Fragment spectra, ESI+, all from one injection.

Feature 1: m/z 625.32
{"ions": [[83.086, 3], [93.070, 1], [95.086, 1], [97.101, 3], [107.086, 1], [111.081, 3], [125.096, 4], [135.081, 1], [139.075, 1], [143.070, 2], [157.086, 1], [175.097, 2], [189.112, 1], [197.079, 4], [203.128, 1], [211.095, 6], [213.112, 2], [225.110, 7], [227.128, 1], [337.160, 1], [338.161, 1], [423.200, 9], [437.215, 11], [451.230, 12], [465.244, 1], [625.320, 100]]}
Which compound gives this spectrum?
Low-mass fragments fit 157.086 C8H13O3+, 143.070 C7H11O3+, 135.081 C9H11O+, 125.096 C8H13O+, 111.081 C7H11O+, 107.086 C8H11+, 97.101 C7H13+, 83.086 C6H11+. No formula scored well. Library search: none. Retention time: 615 s.

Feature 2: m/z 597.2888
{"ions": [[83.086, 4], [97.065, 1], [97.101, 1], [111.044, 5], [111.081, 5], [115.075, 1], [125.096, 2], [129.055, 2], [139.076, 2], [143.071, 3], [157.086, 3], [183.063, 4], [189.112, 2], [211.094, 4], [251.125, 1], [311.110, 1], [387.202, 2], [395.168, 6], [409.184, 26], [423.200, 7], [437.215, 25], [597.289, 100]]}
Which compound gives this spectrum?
Low-mass fragments fit 157.086 C8H13O3+, 143.071 C7H11O3+, 129.055 C6H9O3+, 125.096 C8H13O+, 115.075 C6H11O2+, 111.081 C7H11O+, 111.044 C6H7O2+, 83.086 C6H11+. No formula scored well. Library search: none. Retention time: 620 s.

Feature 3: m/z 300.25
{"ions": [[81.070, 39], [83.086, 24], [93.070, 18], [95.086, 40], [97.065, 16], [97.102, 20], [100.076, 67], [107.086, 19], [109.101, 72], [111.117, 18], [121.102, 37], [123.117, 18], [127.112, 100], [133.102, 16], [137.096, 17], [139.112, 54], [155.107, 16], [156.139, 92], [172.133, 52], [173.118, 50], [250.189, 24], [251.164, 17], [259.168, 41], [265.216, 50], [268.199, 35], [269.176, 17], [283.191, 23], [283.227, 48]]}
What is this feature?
Low-mass fragments fit 100.076 C5H10NO+, 97.102 C7H13+, 97.065 C6H9O+, 95.086 C7H11+, 93.070 C7H9+, 83.086 C6H11+, 81.070 C6H9+. No formula scored well. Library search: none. Retention time: 602 s.

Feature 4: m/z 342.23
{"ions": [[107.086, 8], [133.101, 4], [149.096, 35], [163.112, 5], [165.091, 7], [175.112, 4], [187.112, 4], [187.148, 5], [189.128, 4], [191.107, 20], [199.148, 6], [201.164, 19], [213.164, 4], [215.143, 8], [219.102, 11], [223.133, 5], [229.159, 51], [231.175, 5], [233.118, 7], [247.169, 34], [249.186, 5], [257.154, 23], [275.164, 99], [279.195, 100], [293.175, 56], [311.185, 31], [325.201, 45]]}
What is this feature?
Low-mass fragments fit 149.096 C10H13O+, 107.086 C8H11+. No formula scored well. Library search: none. Retention time: 600 s.

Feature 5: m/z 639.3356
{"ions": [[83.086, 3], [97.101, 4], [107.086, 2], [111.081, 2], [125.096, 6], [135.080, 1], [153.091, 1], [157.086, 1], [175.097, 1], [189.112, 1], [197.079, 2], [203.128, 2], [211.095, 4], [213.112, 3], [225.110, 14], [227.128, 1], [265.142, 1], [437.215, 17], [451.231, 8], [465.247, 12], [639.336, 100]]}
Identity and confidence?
Low-mass fragments fit 157.086 C8H13O3+, 153.091 C9H13O2+, 135.080 C9H11O+, 125.096 C8H13O+, 111.081 C7H11O+, 107.086 C8H11+, 97.101 C7H13+, 83.086 C6H11+. No formula scored well. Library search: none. Retention time: 623 s.

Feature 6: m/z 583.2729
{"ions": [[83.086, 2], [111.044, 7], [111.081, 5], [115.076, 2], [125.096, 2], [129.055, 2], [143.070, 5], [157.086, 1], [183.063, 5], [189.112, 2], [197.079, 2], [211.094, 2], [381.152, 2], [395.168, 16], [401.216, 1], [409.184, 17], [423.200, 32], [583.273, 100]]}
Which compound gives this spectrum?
Low-mass fragments fit 143.070 C7H11O3+, 129.055 C6H9O3+, 125.096 C8H13O+, 115.076 C6H11O2+, 111.081 C7H11O+, 111.044 C6H7O2+, 83.086 C6H11+. No formula scored well. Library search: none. Retention time: 612 s.

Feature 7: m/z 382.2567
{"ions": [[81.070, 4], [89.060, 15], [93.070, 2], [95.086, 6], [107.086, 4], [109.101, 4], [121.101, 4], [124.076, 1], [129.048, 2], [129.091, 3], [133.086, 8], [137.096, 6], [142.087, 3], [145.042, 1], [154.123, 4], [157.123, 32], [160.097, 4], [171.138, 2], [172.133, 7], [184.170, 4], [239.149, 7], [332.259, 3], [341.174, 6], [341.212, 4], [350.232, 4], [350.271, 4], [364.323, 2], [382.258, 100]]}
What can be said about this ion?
Low-mass fragments fit 172.133 C9H18NO2+, 171.138 C10H19O2+, 160.097 C7H14NO3+, 157.123 C9H17O2+, 154.123 C9H16NO+, 142.087 C7H12NO2+, 137.096 C9H13O+, 133.086 C6H13O3+, 129.091 C7H13O2+, 121.101 C9H13+, 109.101 C8H13+, 107.086 C8H11+, 95.086 C7H11+, 89.060 C4H9O2+, 81.070 C6H9+. No formula scored well. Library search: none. Retention time: 597 s.

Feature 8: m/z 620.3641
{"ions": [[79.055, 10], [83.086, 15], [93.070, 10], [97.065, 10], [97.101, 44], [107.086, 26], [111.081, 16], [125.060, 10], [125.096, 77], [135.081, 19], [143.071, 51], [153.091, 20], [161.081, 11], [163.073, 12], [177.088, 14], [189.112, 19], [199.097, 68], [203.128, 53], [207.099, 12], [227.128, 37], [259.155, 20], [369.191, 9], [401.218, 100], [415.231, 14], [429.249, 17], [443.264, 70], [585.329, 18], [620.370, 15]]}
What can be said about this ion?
Low-mass fragments fit 161.081 C7H13O4+, 153.091 C9H13O2+, 143.071 C7H11O3+, 135.081 C9H11O+, 125.096 C8H13O+, 125.060 C7H9O2+, 111.081 C7H11O+, 107.086 C8H11+, 97.101 C7H13+, 97.065 C6H9O+, 93.070 C7H9+, 83.086 C6H11+, 79.055 C6H7+. No formula scored well. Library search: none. Retention time: 616 s.

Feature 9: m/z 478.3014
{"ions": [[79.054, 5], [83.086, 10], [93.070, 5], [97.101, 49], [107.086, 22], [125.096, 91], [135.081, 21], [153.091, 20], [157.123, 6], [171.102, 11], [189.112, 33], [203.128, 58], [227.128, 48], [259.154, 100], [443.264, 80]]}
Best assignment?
Low-mass fragments fit 171.102 C9H15O3+, 157.123 C9H17O2+, 135.081 C9H11O+, 125.096 C8H13O+, 107.086 C8H11+, 97.101 C7H13+, 83.086 C6H11+. No formula scored well. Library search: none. Retention time: 602 s.

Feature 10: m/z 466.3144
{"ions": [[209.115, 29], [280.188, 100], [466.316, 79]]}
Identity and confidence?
No formula scored well. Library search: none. Retention time: 615 s.

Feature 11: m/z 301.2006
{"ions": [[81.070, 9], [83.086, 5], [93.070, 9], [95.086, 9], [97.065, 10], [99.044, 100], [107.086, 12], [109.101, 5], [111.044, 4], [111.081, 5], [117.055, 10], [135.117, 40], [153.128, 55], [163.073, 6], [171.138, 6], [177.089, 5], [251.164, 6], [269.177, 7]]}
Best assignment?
Low-mass fragments fit 171.138 C10H19O2+, 153.128 C10H17O+, 135.117 C10H15+, 117.055 C5H9O3+, 107.086 C8H11+, 99.044 C5H7O2+, 97.065 C6H9O+, 95.086 C7H11+, 93.070 C7H9+, 83.086 C6H11+, 81.070 C6H9+. No formula scored well. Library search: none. Retention time: 624 s.

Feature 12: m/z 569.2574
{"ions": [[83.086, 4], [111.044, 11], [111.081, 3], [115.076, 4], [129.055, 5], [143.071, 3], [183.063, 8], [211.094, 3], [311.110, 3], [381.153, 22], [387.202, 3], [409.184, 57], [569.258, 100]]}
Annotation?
Low-mass fragments fit 143.071 C7H11O3+, 129.055 C6H9O3+, 115.076 C6H11O2+, 111.081 C7H11O+, 111.044 C6H7O2+, 83.086 C6H11+. No formula scored well. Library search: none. Retention time: 603 s.

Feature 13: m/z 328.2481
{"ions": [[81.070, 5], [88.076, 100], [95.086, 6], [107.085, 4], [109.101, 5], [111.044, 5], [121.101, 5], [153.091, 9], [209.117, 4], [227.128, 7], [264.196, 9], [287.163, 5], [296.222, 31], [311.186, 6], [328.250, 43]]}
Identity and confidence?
Low-mass fragments fit 95.086 C7H11+, 88.076 C4H10NO+. No formula scored well. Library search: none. Retention time: 597 s.

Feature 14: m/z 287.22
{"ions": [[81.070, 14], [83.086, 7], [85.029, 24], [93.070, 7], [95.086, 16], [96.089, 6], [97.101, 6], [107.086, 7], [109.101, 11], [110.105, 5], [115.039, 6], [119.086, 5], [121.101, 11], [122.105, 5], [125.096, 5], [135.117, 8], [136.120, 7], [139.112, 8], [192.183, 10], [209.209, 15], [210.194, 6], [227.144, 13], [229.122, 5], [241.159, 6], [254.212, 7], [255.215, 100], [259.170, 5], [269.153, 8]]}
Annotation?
Low-mass fragments fit 139.112 C9H15O+, 115.039 C5H7O3+, 109.101 C8H13+, 97.101 C7H13+, 95.086 C7H11+, 85.029 C4H5O2+, 83.086 C6H11+, 81.070 C6H9+. No formula scored well. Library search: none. Retention time: 598 s.

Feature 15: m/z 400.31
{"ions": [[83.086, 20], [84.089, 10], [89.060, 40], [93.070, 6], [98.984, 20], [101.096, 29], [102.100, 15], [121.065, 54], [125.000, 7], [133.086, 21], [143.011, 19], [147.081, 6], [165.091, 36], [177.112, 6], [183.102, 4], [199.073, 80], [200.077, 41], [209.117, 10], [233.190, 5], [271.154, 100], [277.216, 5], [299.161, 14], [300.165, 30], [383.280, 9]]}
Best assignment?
Low-mass fragments fit 133.086 C6H13O3+, 121.065 C8H9O+, 101.096 C6H13O+, 93.070 C7H9+, 89.060 C4H9O2+, 83.086 C6H11+. No formula scored well. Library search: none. Retention time: 625 s.

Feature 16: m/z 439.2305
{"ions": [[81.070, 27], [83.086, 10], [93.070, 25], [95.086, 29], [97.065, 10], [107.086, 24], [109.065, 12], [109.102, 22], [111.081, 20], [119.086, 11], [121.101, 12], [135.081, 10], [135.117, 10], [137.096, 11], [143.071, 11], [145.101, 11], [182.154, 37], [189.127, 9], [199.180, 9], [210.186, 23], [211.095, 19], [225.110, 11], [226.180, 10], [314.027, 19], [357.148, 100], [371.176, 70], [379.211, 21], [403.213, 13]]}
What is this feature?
Low-mass fragments fit 145.101 C11H13+, 143.071 C7H11O3+, 137.096 C9H13O+, 135.117 C10H15+, 135.081 C9H11O+, 121.101 C9H13+, 119.086 C9H11+, 111.081 C7H11O+, 109.102 C8H13+, 109.065 C7H9O+, 107.086 C8H11+, 97.065 C6H9O+, 95.086 C7H11+, 93.070 C7H9+, 83.086 C6H11+, 81.070 C6H9+. No formula scored well. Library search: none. Retention time: 616 s.

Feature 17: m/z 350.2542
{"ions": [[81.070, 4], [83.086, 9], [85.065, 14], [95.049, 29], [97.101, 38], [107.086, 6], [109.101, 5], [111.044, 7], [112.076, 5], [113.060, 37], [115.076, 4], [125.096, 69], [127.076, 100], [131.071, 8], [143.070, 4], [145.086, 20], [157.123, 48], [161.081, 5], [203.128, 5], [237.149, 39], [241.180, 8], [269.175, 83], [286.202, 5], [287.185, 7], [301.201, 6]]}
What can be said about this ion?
Low-mass fragments fit 157.123 C9H17O2+, 145.086 C7H13O3+, 131.071 C6H11O3+, 127.076 C7H11O2+, 125.096 C8H13O+, 113.060 C6H9O2+, 111.044 C6H7O2+, 107.086 C8H11+, 97.101 C7H13+, 95.049 C6H7O+, 85.065 C5H9O+, 83.086 C6H11+. No formula scored well. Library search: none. Retention time: 603 s.

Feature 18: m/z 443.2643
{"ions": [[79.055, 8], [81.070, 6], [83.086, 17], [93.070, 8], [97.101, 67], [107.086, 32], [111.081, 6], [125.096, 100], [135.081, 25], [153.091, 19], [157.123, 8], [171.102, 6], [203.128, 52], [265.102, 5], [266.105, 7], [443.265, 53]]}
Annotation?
Low-mass fragments fit 171.102 C9H15O3+, 157.123 C9H17O2+, 153.091 C9H13O2+, 135.081 C9H11O+, 125.096 C8H13O+, 111.081 C7H11O+, 107.086 C8H11+, 97.101 C7H13+, 93.070 C7H9+, 83.086 C6H11+, 81.070 C6H9+, 79.055 C6H7+. No formula scored well. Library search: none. Retention time: 603 s.

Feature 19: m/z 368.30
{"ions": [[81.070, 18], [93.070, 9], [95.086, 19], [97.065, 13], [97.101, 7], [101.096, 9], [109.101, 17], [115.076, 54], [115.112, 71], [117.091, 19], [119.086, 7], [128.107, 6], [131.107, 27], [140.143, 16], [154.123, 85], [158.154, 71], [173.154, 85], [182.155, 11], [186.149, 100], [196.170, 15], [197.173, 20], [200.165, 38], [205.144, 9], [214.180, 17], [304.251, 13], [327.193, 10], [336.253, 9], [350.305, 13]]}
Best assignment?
Low-mass fragments fit 158.154 C9H20NO+, 154.123 C9H16NO+, 140.143 C9H18N+, 131.107 C7H15O2+, 128.107 C7H14NO+, 119.086 C9H11+, 117.091 C6H13O2+, 115.112 C7H15O+, 115.076 C6H11O2+, 109.101 C8H13+, 101.096 C6H13O+, 97.101 C7H13+, 97.065 C6H9O+, 95.086 C7H11+, 93.070 C7H9+, 81.070 C6H9+. No formula scored well. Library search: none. Retention time: 620 s.

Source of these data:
Source given for the study: environmental samples
Acquired on: Q Exactive
Study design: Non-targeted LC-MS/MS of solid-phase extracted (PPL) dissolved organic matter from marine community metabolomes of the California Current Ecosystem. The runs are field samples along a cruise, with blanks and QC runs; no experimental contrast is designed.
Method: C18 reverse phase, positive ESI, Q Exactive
Latitude and longitude as deposited: 34.85 N, 121.40 W
Data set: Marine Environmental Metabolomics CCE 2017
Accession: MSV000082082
